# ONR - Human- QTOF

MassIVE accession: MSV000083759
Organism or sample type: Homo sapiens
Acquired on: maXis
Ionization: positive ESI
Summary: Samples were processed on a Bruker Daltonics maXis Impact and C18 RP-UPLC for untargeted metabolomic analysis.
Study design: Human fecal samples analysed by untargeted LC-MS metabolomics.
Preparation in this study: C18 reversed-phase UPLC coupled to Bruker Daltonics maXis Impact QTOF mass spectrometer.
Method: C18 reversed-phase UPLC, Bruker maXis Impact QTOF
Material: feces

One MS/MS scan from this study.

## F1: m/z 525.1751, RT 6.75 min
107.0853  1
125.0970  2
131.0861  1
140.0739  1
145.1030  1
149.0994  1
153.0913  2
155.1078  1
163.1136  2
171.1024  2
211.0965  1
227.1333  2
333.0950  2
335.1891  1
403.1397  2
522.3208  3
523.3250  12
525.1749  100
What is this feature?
Small ions: 155.1078 C9H15O2+, 131.0861 C10H11+, 125.0970 C8H13O+, 107.0853 C8H11+.
